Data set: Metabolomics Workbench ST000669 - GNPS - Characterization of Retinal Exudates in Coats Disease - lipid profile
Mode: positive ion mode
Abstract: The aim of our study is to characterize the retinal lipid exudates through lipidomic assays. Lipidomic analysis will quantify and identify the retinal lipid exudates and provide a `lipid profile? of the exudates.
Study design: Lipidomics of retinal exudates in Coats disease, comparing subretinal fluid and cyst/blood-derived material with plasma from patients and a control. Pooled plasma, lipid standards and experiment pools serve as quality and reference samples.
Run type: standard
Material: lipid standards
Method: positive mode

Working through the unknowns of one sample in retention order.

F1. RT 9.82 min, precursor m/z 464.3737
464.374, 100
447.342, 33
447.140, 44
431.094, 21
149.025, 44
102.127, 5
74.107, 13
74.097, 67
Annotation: Ion formula probably C28H50NO4+.

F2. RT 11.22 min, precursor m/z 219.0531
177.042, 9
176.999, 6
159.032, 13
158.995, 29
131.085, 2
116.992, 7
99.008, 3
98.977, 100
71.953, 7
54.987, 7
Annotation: Likely metal adduct ion. (p = 0.60)

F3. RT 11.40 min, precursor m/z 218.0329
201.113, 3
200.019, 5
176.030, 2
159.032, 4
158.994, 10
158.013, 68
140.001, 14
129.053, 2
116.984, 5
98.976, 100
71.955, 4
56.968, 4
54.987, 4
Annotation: Reads as calcium adduct ion (CaC6H12NO5+). (p = 0.62)

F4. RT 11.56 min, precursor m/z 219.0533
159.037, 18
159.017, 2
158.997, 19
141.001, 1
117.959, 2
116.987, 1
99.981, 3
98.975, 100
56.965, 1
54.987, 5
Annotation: Likely metal adduct ion. (p = 0.60)

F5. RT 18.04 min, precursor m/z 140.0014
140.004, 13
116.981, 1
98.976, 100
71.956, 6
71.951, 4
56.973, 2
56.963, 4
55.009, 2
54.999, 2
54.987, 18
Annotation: Likely inorganic or metal-containing ion. (p = 0.80)

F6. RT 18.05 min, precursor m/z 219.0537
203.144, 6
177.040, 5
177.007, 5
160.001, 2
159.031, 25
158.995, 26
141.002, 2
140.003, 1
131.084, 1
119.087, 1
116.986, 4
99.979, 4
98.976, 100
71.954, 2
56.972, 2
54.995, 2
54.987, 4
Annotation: Likely metal adduct ion. (p = 0.60)

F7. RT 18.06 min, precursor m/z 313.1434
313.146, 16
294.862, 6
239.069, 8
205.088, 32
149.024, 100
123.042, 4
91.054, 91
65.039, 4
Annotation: [M+H]+ of C19H20O4; probably Benzyl butyl phthalate, CCCCOC(=O)c1ccccc1C(=O)OCc1ccccc1 or a near isomer. Class: Benzene and substituted derivatives. (p = 0.81).
Fragment ions: 313.146: precursor; 239.069: C15H11O3+ (loss of C4H10O); 149.024: C8H5O3+ (loss of C11H16O); 91.054: C7H7+
Structure candidates for C19H20O4 [M+H]+, most likely first: Benzyl butyl phthalate, CCCCOC(=O)c1ccccc1C(=O)OCc1ccccc1: 45%; something else: 55%

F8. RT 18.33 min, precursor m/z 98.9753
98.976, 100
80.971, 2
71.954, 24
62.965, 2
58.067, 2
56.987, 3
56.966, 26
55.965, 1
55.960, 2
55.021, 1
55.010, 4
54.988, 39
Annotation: Likely inorganic or metal-containing ion. (p = 0.80)

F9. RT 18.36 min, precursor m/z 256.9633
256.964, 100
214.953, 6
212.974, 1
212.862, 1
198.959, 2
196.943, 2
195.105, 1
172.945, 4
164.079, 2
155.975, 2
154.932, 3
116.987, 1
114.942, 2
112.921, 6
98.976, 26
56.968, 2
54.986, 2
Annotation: Likely inorganic or metal-containing ion. (p = 0.80)

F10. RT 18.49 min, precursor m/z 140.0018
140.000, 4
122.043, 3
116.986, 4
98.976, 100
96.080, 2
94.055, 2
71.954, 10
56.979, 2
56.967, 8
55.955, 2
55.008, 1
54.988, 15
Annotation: Likely inorganic or metal-containing ion. (p = 0.80)
